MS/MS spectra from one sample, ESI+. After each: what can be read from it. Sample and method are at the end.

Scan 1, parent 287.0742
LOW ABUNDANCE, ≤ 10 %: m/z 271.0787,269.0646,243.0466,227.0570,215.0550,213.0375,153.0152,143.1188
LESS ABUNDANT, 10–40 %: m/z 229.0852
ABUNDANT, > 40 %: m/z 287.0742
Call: Best ion formula, uncertain: C10H16NaO8+. Elutes at 1.2 min.

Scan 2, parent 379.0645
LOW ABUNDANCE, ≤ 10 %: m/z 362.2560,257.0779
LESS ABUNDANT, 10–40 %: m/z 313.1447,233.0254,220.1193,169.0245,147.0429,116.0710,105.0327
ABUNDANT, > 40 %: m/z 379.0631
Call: Best ion formula, uncertain: C15H16NaO10+. This scan alone may not settle the call. Elutes at 1.2 min.

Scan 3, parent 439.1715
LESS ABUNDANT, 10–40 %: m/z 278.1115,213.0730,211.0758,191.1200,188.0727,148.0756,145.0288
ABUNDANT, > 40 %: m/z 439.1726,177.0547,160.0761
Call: Ion C20H27N2O9+, likely [M+H]+ of C20H26N2O9; structure open. This scan alone may not settle the call. (p = 0.84). Elutes at 1.3 min.
Peak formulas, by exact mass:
  439.1726 = C20H27N2O9+ precursor
  211.0758 = C14H11O2+
  177.0547 = C10H9O3+
  160.0761 = C10H10NO+
  148.0756 = C9H10NO+
  145.0288 = C9H5O2+
Candidates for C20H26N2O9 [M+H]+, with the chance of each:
  CNCCc1c[nH]c2ccc(OC3OC(COC(=O)CC(=O)O)C(O)C(O)C3O)cc12 (in silico) 10%
  something else 90%

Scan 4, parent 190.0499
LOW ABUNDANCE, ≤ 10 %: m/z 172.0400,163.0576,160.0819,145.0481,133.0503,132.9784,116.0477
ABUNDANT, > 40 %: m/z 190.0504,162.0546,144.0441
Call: [M+H]+ of C10H7NO3; best candidate, uncertain: Kynurenic acid, O=C(O)c1cc(=O)c2ccccc2[nH]1. This scan alone may not settle the call. (p = 0.54). Elutes at 1.3 min.
Peak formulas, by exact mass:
  190.0504 = C10H8NO3+ precursor
  162.0546 = C9H8NO2+ (loss of CO)
  144.0441 = C9H6NO+ (loss of CH2O2)
Candidates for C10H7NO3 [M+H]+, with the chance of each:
  Kynurenic acid, O=C(O)c1cc(=O)c2ccccc2[nH]1 54%
  8-hydroxy-2-quinolinecarboxylic acid, O=C(O)c1ccc2cccc(O)c2n1 10%
  something else 36%

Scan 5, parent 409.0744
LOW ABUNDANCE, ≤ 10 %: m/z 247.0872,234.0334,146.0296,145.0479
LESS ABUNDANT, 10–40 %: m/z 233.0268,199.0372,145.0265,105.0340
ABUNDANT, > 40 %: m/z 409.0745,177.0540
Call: Ion C16H18NaO11+, likely [M+Na]+ of C16H18O11; structure open. (p = 0.79). Elutes at 1.3 min.
Peak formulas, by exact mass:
  409.0745 = C16H18NaO11+ precursor
  233.0268 = C6H10NaO8+ (loss of C10H8O3)
  199.0372 = C10H8NaO3+
  177.0540 = C10H9O3+
  145.0479 = C4H10NaO4+
  145.0265 = C7H6NaO2+
  105.0340 = C7H5O+
Candidates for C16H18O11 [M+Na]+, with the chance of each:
  O-Feruloylgalactaric acid, COc1cc(C=CC(=O)OC(C(=O)O)C(O)C(O)C(O)C(=O)O)ccc1O 15%
  something else 85%

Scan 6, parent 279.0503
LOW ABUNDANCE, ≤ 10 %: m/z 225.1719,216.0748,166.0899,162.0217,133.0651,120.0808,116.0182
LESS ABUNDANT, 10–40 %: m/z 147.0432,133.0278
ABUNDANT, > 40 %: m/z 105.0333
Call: Best ion formula, uncertain: C13H11O7+. (p = 0.59). Elutes at 1.3 min.
Peak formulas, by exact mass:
  147.0432 = C9H7O2+ (loss of C4H4O5)
  133.0651 = C9H9O+ (loss of C4H2O6)
  133.0278 = C8H5O2+ (loss of C5H6O5)
  105.0333 = C7H5O+ (loss of C6H6O6)

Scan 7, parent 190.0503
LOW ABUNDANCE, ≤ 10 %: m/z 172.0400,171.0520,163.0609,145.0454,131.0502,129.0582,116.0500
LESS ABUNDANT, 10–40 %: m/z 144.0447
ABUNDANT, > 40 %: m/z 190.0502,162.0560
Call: Ion formula C10H8NO3+; adduct and structure open. This scan alone may not settle the call. Elutes at 1.3 min.

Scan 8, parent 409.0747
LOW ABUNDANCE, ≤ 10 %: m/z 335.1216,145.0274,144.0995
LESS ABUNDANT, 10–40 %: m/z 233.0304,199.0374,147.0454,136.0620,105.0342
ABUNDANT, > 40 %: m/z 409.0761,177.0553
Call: Ion C16H18NaO11+, likely [M+Na]+ of C16H18O11; structure open. Elutes at 1.3 min.

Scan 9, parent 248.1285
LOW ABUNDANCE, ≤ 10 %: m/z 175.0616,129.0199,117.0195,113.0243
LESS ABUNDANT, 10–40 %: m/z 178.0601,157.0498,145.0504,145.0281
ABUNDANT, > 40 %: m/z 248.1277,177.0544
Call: Ion C14H18NO3+, likely [M+H]+ of C14H17NO3; structure open. (p = 0.82). Elutes at 1.3 min.
Peak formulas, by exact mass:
  248.1277 = C14H18NO3+ precursor
  177.0544 = C10H9O3+ (loss of C4H9N)
  145.0281 = C9H5O2+ (loss of C5H13NO)
Candidates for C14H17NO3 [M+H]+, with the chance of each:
  COc1cc(C=CC(=O)N2CCCC2)ccc1O 14%
  COc1ccc(C=CC(=O)N2CCCC2)cc1O 4%
  something else 82%

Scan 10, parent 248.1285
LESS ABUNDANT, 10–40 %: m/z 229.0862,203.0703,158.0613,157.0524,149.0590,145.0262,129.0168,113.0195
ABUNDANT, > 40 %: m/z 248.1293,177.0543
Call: Ion C14H18NO3+, likely [M+H]+ of C14H17NO3; structure open. (p = 0.77). Elutes at 1.4 min.
Peak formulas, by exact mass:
  248.1293 = C14H18NO3+ precursor
  203.0703 = C12H11O3+ (loss of C2H7N)
  177.0543 = C10H9O3+ (loss of C4H9N)
  157.0524 = C10H7NO+•
  149.0590 = C9H9O2+ (loss of C5H9NO)
Candidates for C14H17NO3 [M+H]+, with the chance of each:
  3,4-Methylenedioxy-alpha-pyrrolidinopropiophenone, CC(C(=O)c1ccc2c(c1)OCO2)N1CCCC1 6%
  COc1cc(C=CC(=O)N2CCCC2)ccc1O 4%
  something else 90%

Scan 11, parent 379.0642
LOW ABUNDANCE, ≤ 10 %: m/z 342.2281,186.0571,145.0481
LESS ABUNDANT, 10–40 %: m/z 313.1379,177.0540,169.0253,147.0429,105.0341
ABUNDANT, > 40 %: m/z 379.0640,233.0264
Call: Best ion formula, uncertain: C15H16NaO10+. Elutes at 1.4 min.

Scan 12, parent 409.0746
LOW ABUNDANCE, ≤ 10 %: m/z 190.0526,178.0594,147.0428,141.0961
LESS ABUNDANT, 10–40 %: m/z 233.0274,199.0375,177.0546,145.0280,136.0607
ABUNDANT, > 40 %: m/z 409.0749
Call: [M+Na]+ of C16H18O11; best candidate, uncertain: O-Feruloylgalactaric acid, COc1cc(C=CC(=O)OC(C(=O)O)C(O)C(O)C(O)C(=O)O)ccc1O. (p = 0.67). Elutes at 1.4 min.
Peak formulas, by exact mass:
  409.0749 = C16H18NaO11+ precursor
  233.0274 = C6H10NaO8+ (loss of C10H8O3)
  199.0375 = C10H8NaO3+
  177.0546 = C10H9O3+
  145.0280 = C9H5O2+
Candidates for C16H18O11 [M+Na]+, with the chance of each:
  O-Feruloylgalactaric acid, COc1cc(C=CC(=O)OC(C(=O)O)C(O)C(O)C(O)C(=O)O)ccc1O 67%
  something else 33%

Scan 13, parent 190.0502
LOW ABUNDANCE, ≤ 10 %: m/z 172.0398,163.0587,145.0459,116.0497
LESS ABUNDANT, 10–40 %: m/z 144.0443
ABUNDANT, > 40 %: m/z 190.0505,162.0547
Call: Likely Kynurenic acid, O=C(O)c1cc(=O)c2ccccc2[nH]1 (C10H7NO3, [M+H]+). Class: Quinolines and derivatives. (p = 0.79). Elutes at 1.4 min.
Peak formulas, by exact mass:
  190.0505 = C10H8NO3+ precursor
  172.0398 = C10H6NO2+ (loss of H2O)
  162.0547 = C9H8NO2+ (loss of CO)
  144.0443 = C9H6NO+ (loss of CH2O2)
  116.0497 = C8H6N+ (loss of C2H2O3)
Candidates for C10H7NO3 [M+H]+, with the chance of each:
  Kynurenic acid, O=C(O)c1cc(=O)c2ccccc2[nH]1 79%
  8-hydroxy-2-quinolinecarboxylic acid, O=C(O)c1ccc2cccc(O)c2n1 5%
  something else 16%

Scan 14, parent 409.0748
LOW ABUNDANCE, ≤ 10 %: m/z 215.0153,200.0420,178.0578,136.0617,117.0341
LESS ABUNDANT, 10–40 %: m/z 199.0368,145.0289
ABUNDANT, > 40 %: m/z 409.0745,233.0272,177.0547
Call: Likely O-Feruloylgalactaric acid, COc1cc(C=CC(=O)OC(C(=O)O)C(O)C(O)C(O)C(=O)O)ccc1O (C16H18O11, [M+Na]+). (p = 0.82). Elutes at 1.4 min.
Peak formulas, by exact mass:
  409.0745 = C16H18NaO11+ precursor
  233.0272 = C6H10NaO8+ (loss of C10H8O3)
  215.0153 = C6H8NaO7+ (loss of C10H10O4)
  199.0368 = C10H8NaO3+
  177.0547 = C10H9O3+ feruloyl acylium
  145.0289 = C9H5O2+
  117.0341 = C8H5O+
Candidates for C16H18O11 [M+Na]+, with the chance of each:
  O-Feruloylgalactaric acid, COc1cc(C=CC(=O)OC(C(=O)O)C(O)C(O)C(O)C(=O)O)ccc1O 82%
  something else 18%

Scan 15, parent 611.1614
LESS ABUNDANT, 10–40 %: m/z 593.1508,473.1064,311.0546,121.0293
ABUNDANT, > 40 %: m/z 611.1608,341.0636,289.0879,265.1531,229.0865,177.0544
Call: Ion formula C27H31O16+; adduct and structure open. Elutes at 1.4 min.

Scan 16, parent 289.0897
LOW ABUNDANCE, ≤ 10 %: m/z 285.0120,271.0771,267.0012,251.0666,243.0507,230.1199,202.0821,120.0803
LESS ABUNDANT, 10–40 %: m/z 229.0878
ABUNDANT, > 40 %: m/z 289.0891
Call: Unassigned. Elutes at 1.4 min.

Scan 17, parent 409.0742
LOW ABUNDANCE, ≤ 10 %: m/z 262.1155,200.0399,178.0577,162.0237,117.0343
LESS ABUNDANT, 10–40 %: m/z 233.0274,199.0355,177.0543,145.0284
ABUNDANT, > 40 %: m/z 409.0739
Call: Likely O-Feruloylgalactaric acid, COc1cc(C=CC(=O)OC(C(=O)O)C(O)C(O)C(O)C(=O)O)ccc1O (C16H18O11, [M+Na]+). (p = 0.82). Elutes at 1.4 min.
Peak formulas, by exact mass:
  409.0739 = C16H18NaO11+ precursor
  233.0274 = C6H10NaO8+ (loss of C10H8O3)
  199.0355 = C10H8NaO3+
  177.0543 = C10H9O3+ feruloyl acylium
  145.0284 = C9H5O2+
  117.0343 = C8H5O+
Candidates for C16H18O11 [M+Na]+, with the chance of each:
  O-Feruloylgalactaric acid, COc1cc(C=CC(=O)OC(C(=O)O)C(O)C(O)C(O)C(=O)O)ccc1O 82%
  something else 18%

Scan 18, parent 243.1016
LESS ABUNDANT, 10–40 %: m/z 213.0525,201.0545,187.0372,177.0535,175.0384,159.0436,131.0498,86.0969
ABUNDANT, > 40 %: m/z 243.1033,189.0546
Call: Mass differences fit C3H6 to 201.0545, C5H8 to 175.0384. Small ions: 86.0969 C5H12N+. Elutes at 1.5 min.

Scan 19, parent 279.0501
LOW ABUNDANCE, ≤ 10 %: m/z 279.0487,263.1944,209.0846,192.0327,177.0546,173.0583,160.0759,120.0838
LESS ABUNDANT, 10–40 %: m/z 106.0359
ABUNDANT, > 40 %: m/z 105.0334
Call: Best ion formula, uncertain: C13H11O7+. (p = 0.83). Elutes at 1.6 min.
Peak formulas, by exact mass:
  279.0487 = C13H11O7+ precursor
  177.0546 = C10H9O3+ (loss of C3H2O4)
  105.0334 = C7H5O+ (loss of C6H6O6)

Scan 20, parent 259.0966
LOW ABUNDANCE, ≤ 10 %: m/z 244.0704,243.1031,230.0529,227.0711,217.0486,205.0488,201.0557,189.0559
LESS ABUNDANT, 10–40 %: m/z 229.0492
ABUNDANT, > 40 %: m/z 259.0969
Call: Best ion formula, uncertain: C15H15O4+. Possibly formed in the source. (p = 0.65). Elutes at 1.6 min.
Peak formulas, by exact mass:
  259.0969 = C15H15O4+ precursor
  229.0492 = C13H9O4+ (loss of C2H6)
  227.0711 = C14H11O3+ (loss of CH4O)
  217.0486 = C12H9O4+ (loss of C3H6)
  205.0488 = C11H9O4+ (loss of C4H6)

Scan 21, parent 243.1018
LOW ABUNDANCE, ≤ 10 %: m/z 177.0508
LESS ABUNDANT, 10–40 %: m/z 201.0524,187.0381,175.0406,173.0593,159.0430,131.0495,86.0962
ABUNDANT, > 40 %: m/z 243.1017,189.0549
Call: Mass differences fit C4H8 to 187.0381. Small ions: 86.0962 C5H12N+. Elutes at 1.6 min.

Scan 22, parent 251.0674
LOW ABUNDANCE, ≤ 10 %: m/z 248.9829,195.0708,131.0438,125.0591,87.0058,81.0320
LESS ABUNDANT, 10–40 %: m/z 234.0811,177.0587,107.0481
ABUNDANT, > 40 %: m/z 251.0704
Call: Unassigned. Elutes at 1.6 min.

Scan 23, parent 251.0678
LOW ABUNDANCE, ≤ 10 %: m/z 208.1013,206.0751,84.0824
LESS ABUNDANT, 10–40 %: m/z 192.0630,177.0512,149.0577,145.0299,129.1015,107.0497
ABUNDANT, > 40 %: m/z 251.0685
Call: Small ions: 107.0497 C7H7O+. Elutes at 1.6 min.

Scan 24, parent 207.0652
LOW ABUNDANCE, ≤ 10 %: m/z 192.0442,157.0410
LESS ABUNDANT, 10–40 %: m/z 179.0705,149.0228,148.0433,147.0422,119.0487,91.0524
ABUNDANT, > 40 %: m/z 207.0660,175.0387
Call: Ion formula C11H11O4+; adduct and structure open. This scan alone may not settle the call. (p = 0.98). Elutes at 1.6 min.
Peak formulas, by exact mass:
  207.0660 = C11H11O4+ precursor
  179.0705 = C10H11O3+ (loss of CO)
  175.0387 = C10H7O3+ (loss of CH4O)
  149.0228 = C8H5O3+ (loss of C3H6O)
  119.0487 = C8H7O+ (loss of C3H4O3)
Candidates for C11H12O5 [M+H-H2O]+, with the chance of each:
  Sinapic acid, COc1cc(C=CC(=O)O)cc(OC)c1O 30%
  something else 70%

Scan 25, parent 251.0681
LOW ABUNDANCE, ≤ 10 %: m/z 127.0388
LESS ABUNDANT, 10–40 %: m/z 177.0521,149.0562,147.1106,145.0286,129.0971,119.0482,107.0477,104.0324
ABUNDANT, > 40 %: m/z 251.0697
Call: Small ions: 127.0388 C6H7O3+. Elutes at 1.6 min.

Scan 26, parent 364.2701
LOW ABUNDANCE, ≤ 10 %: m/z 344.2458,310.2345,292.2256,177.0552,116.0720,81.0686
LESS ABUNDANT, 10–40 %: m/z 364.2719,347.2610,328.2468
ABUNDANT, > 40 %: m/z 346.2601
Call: Ion C18H38NO6+, likely [M+H]+ of C18H37NO6; structure open. Elutes at 1.6 min.

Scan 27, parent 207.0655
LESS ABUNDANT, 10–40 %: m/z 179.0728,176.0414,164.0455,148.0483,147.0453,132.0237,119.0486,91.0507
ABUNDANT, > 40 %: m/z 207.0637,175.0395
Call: Ion formula C11H11O4+; adduct and structure open. This scan alone may not settle the call. (p = 0.98). Elutes at 1.6 min.
Peak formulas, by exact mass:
  207.0637 = C11H11O4+ precursor
  175.0395 = C10H7O3+ (loss of CH4O)
  119.0486 = C8H7O+ (loss of C3H4O3)
Candidates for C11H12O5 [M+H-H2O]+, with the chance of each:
  Sinapic acid, COc1cc(C=CC(=O)O)cc(OC)c1O 30%
  something else 70%

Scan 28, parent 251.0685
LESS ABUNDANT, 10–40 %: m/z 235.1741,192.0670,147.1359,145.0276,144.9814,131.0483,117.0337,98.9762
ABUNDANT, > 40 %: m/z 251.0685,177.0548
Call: Best ion formula, uncertain: C14H12NaO3+. This scan alone may not settle the call. (p = 0.63). Elutes at 1.6 min.
Peak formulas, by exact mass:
  251.0685 = C14H12NaO3+ precursor
  177.0548 = C10H9O3+ (loss of C4H3Na)
  145.0276 = C9H5O2+ (loss of C5H7NaO)
  131.0483 = C9H7O+ (loss of C5H5NaO2)
  117.0337 = C8H5O+ (loss of C6H7NaO2)
Candidates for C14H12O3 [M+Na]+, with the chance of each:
  Benzilic acid, O=C(O)C(O)(c1ccccc1)c1ccccc1 26%
  2-(4-phenylphenoxy)acetic acid, O=C(O)COc1ccc(-c2ccccc2)cc1 4%
  something else 70%

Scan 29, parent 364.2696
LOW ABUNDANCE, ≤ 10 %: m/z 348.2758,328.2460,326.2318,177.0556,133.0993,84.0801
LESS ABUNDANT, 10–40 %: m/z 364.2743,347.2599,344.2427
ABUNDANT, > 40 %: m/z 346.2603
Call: Best ion formula, uncertain: C18H38NO6+. Elutes at 1.6 min.

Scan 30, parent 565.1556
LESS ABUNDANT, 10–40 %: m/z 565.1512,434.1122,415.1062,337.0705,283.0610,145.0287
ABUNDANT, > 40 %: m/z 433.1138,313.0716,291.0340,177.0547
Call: [M+H]+ of C26H28O14; a weak lead is Isovitexin 2''-O-arabinoside, O=c1cc(-c2ccc(O)cc2)oc2cc(O)c(C3OC(CO)C(O)C(O)C3OC3OCC(O)C(O)C3O)c(O)c12 or something close to it. This scan alone may not settle the call. (p = 0.65). Elutes at 1.7 min.
Peak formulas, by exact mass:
  565.1512 = C26H29O14+ precursor
  433.1138 = C21H21O10+ (loss of C5H8O4)
  337.0705 = C19H13O6+
  313.0716 = C17H13O6+
  291.0340 = C10H11O10+
  283.0610 = C16H11O5+
  177.0547 = C10H9O3+
  145.0287 = C9H5O2+

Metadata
Organism or sample type: Citrus sinensis
Acquired on: maXis 4G
Preparation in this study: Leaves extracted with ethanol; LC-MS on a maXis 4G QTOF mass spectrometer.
Material: leaf
Extract: ethanol
Method: maXis 4G LC-MS
Data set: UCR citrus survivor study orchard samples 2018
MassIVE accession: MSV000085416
